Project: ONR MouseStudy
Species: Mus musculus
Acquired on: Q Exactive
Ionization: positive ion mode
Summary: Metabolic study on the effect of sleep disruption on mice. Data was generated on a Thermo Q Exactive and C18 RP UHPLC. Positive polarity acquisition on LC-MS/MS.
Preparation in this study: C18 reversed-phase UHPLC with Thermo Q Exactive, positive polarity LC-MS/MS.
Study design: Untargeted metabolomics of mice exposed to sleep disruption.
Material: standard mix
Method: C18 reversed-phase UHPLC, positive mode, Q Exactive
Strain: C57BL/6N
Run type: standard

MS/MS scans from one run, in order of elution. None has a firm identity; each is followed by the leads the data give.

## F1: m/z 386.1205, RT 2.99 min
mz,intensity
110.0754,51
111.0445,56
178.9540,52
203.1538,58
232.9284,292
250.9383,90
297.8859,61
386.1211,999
Tentative composition C18H21NNaO7+. This ion alone may not settle the call.

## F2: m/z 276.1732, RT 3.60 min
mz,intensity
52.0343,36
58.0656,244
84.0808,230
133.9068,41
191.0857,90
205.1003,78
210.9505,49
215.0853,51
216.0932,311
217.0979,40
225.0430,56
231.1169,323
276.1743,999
[M+H]+ of C20H21N, probably cyclobenzaprine, CN(C)CCC=C1c2ccccc2C=Cc2ccccc21. Likely class: Dibenzocycloheptenes.
Candidates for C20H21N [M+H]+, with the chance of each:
cyclobenzaprine, CN(C)CCC=C1c2ccccc2C=Cc2ccccc21 0.73
something else 0.27
Peaks:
m/z 58.0656 C3H8N+ dimethyliminium
m/z 84.0808 C5H10N+
m/z 191.0857 C15H11+ (C5H11N lost)
m/z 205.1003 C16H13+ (*C=C1c2ccccc2C=Cc2ccccc21)
m/z 216.0932 C17H12+•
m/z 231.1169 C18H15+ (C2H7N lost)
m/z 276.1743 precursor

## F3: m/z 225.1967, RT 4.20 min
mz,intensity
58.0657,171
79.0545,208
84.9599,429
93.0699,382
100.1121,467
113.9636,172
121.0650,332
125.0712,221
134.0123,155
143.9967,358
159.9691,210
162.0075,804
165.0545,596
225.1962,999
Ion formula C13H25N2O+; adduct and structure open. A better scan would help confirm this.

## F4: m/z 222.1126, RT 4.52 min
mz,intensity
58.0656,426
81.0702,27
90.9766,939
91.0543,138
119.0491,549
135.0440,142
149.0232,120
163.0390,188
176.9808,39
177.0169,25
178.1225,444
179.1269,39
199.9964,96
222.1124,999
Ion formula C12H16NO3+; adduct and structure open.
Candidates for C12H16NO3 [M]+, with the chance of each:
C[N+](C)(C)CC(=O)c1ccc(C(=O)O)cc1 (in silico) 0.09
C[N+](C)(C)C(C(=O)O)C(=O)c1ccccc1 (in silico) 0.07
something else 0.84
Peaks:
m/z 58.0656 C3H8N+
m/z 91.0543 C7H7+
m/z 119.0491 C8H7O+
m/z 135.0440 C8H7O2+ (C4H9NO lost)
m/z 149.0232 C8H5O3+ (C4H11N lost)
m/z 163.0390 C9H7O3+ (C3H9N lost)
m/z 178.1225 C11H16NO+ (CO2 lost)
m/z 222.1124 precursor

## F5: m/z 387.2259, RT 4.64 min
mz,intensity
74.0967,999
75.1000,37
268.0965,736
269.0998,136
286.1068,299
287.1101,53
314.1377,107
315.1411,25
Ion C22H31N2O4+, likely [M+H]+ of C22H30N2O4; structure open.
Peaks:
m/z 74.0967 C4H12N+
m/z 286.1068 C16H16NO4+
m/z 314.1377 C18H20NO4+ (C4H11N lost)

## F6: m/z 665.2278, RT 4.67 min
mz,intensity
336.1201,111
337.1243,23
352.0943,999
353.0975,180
Candidate ion formulas, none certain: C28H41O18+ 0.43.
